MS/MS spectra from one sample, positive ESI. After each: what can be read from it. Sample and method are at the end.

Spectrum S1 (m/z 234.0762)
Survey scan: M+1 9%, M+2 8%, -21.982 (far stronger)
74.8994 ... 40;
112.0738 ... 172 = C4H11NNaO+ (C3H6O3S lost);
144.9928 ... 999 = C3H6NaO3S+ (C4H11NO lost);
155.0699 ... 96;
173.0810 ... 103;
199.0961 ... 57;
217.1078 ... 146;
234.0752 ... 404 = precursor
Annotation: [M+Na]+ of C7H17NO4S; best candidate, uncertain: C[N+](C)(CCO)CCCS(=O)(=O)[O-]. Class: Organic sulfonic acids and derivatives. Retention 10.5 min. Collision energy 35.
Candidates for C7H17NO4S [M+Na]+, with the chance of each: C[N+](C)(CCO)CCCS(=O)(=O)[O-]: 59%; none of these: 41%

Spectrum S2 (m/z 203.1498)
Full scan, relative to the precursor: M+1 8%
70.0657 ... 300 = C4H8N+ (C4H11N3O2 lost);
71.0609 ... 69 = C3H7N2+ (C5H12N2O2 lost);
72.0812 ... 27 = C4H10N+ (C4H9N3O2 lost);
88.0873 ... 297 = C3H10N3+ (C5H9NO2 lost);
112.0872 ... 16;
115.0867 ... 65 = C5H11N2O+ (C3H8N2O lost);
116.0706 ... 509 = C5H10NO2+ (C3H9N3 lost);
133.0969 ... 36 = C5H13N2O2+ (C3H6N2 lost);
158.0922 ... 95 = C6H12N3O2+ (C2H7N lost);
158.1284 ... 333 = C7H16N3O+ (CH3NO lost);
172.1074 ... 60 = C7H14N3O2+ (CH5N lost);
203.1499 ... 999 = precursor
Annotation: [M+H]+ of C8H18N4O2; best candidate, uncertain: Symmetric dimethylarginine, CN=C(NC)NCCCC(N)C(=O)O. Retention 10.6 min. Collision energy 35.
Candidates for C8H18N4O2 [M+H]+, with the chance of each: Symmetric dimethylarginine, CN=C(NC)NCCCC(N)C(=O)O: 53%; N,N-dimethylarginine, [H]N=C(NCCCC(N)C(=O)O)N(C)C: 12%; none of these: 35%

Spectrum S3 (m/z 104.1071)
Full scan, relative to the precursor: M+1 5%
58.0657 ... 12 = C3H8N+ dimethyliminium;
60.0814 ... 86 = C3H10N+ protonated trimethylamine;
86.0603 ... 34;
104.1071 ... 999 = precursor
Annotation: Likely Choline, C[N+](C)(C)CCO (C5H14NO, [M]+). Class: Organonitrogen compounds. Retention 11.0 min. Collision energy 35.
Candidates for C5H14NO [M]+, with the chance of each: Choline, C[N+](C)(C)CCO: 89%; none of these: 11%

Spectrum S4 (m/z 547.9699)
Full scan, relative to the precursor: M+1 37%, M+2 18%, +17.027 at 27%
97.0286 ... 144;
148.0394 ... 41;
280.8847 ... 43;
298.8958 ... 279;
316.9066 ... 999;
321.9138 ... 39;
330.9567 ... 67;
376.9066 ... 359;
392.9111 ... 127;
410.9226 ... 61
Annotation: Likely inorganic or metal-containing ion. Retention 10.8 min. Collision energy 35.

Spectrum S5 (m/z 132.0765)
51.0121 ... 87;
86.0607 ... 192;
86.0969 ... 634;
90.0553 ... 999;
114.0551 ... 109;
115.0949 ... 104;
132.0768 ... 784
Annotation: Small ions: 90.0553 C3H8NO2+, 86.0607 C4H8NO+. No confident formula. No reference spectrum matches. The spectrum may be mixed. Retention 10.3 min. Collision energy 35.

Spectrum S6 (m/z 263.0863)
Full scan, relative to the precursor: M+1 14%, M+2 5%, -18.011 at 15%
84.0448 ... 589 = C4H6NO+ (C5H9NO6 lost);
88.0396 ... 122 = C3H6NO2+ (C6H9NO5 lost);
102.0552 ... 225 = C4H8NO2+ (C5H7NO5 lost);
116.0344 ... 124 = C4H6NO3+ (C5H9NO4 lost);
130.0502 ... 37;
134.0446 ... 999 = C4H8NO4+ (C5H7NO3 lost);
139.0502 ... 57 = C6H7N2O2+ (C3H8O5 lost);
142.9390 ... 39;
148.0603 ... 41 = C5H10NO4+ (C4H5NO3 lost);
164.9201 ... 180;
181.0606 ... 188 = C8H9N2O3+ (CH6O4 lost);
182.0446 ... 61 = C8H8NO4+ (CH7NO3 lost);
199.0714 ... 78 = C8H11N2O4+ (CH2O2 + H2O lost);
202.9767 ... 51;
203.9764 ... 52;
227.0665 ... 105 = C9H11N2O5+ (2 H2O lost);
245.0763 ... 122 = C9H13N2O6+ (H2O lost)
Annotation: [M+H]+ of C9H14N2O7; probably NC(CCC(=O)O)C(=O)NC(CC(=O)O)C(=O)O or a near isomer. Class: Carboxylic acids and derivatives. Retention 10.4 min. Collision energy 35.
Candidates for C9H14N2O7 [M+H]+, with the chance of each: NC(CCC(=O)O)C(=O)NC(CC(=O)O)C(=O)O: 70%; Glutamylaspartate, NC(CCC(=O)NC(CC(=O)O)C(=O)O)C(=O)O: 7%; none of these: 23%

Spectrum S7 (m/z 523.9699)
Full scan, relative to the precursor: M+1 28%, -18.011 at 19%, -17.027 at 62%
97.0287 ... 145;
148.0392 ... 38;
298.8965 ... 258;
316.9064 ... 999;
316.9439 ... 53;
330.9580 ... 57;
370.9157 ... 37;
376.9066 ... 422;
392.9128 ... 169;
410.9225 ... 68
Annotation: Likely inorganic or metal-containing ion. Retention 10.8 min. Collision energy 35.

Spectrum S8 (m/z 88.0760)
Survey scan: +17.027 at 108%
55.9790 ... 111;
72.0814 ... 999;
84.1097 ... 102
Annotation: The ion is C4H10NO+. This scan alone may not settle the call. Retention 10.5 min. Collision energy 35.

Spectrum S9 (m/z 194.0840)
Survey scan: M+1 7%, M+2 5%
71.0734 ... 41;
72.0813 ... 561 = C4H10N+ (C3H6O3S lost);
123.0109 ... 314 = C3H7O3S+ (C4H9N lost);
130.0213 ... 19;
135.0442 ... 64;
141.0211 ... 48;
147.0800 ... 187;
194.0842 ... 999 = precursor
Annotation: Ion formula probably C7H16NO3S+. Retention 10.9 min. Collision energy 35.

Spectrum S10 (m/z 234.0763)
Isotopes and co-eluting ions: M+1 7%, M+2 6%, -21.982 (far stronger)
112.0733 ... 128 = C4H11NNaO+ (C3H6O3S lost);
144.9927 ... 999 = C3H6NaO3S+ (C4H11NO lost);
155.0704 ... 35;
163.0020 ... 34;
173.0810 ... 104;
217.1069 ... 112;
234.0754 ... 329 = precursor
Annotation: [M+Na]+ of C7H17NO4S; best candidate, uncertain: C[N+](C)(CCO)CCCS(=O)(=O)[O-]. Class: Organic sulfonic acids and derivatives. Retention 11.1 min. Collision energy 35.
Candidates for C7H17NO4S [M+Na]+, with the chance of each: C[N+](C)(CCO)CCCS(=O)(=O)[O-]: 59%; none of these: 41%

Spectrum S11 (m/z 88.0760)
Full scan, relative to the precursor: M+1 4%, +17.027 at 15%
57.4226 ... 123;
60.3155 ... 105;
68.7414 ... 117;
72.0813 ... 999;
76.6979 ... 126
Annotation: The ion is C4H10NO+. This scan alone may not settle the call. Retention 10.9 min. Collision energy 35.

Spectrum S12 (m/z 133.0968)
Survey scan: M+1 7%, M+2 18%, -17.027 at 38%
70.0657 ... 999 = C4H8N+ (CH5NO2 lost);
88.0217 ... 51;
115.0866 ... 127 = C5H11N2O+ (H2O lost);
116.0706 ... 854 = C5H10NO2+ (NH3 lost);
133.0978 ... 43 = precursor
Annotation: Likely Ornithine, NCCCC(N)C(=O)O (C5H12N2O2, [M+H]+). Class: Carboxylic acids and derivatives. Retention 11.0 min. Collision energy 35.
Candidates for C5H12N2O2 [M+H]+, with the chance of each: Ornithine, NCCCC(N)C(=O)O: 83%; none of these: 17%

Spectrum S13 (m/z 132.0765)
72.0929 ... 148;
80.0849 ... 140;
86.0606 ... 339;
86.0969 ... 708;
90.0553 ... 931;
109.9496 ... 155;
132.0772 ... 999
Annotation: Small ions: 90.0553 C3H8NO2+, 86.0606 C4H8NO+. No confident formula. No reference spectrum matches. The spectrum may be mixed. Retention 10.7 min. Collision energy 35.

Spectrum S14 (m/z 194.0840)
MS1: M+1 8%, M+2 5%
71.0734 ... 47;
72.0813 ... 559 = C4H10N+ (C3H6O3S lost);
123.0111 ... 327 = C3H7O3S+ (C4H9N lost);
135.0436 ... 40;
141.0214 ... 47;
147.0801 ... 178;
176.9612 ... 56;
194.0843 ... 999 = precursor
Annotation: Ion formula probably C7H16NO3S+. Retention 10.5 min. Collision energy 35.

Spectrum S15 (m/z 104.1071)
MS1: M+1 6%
58.0656 ... 7 = C3H8N+ dimethyliminium;
60.0814 ... 82 = C3H10N+ protonated trimethylamine;
86.0603 ... 6;
104.1072 ... 999 = precursor
Annotation: Likely Choline, C[N+](C)(C)CCO (C5H14NO, [M]+). Class: Organonitrogen compounds. Retention 10.6 min. Collision energy 35.
Candidates for C5H14NO [M]+, with the chance of each: Choline, C[N+](C)(C)CCO: 89%; none of these: 11%

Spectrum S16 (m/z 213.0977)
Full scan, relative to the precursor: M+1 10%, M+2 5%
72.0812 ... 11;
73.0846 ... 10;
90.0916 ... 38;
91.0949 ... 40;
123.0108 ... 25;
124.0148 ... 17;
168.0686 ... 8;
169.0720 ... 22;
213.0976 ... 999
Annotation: The ion is C7H18NO4S+. What was isolated is the M+1 isotope of that ion. Retention 10.4 min. Collision energy 35.

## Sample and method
Species: Mus musculus
Instrument: Thermo Q Exactive Orbitrap
Treatment: 13C-glucose infusion of dam for 3 hours
Genotype: wild type dam
Health: normal pregnancy (euglycemic)
Time: embryonic day 12
Material: fetal brain
Sample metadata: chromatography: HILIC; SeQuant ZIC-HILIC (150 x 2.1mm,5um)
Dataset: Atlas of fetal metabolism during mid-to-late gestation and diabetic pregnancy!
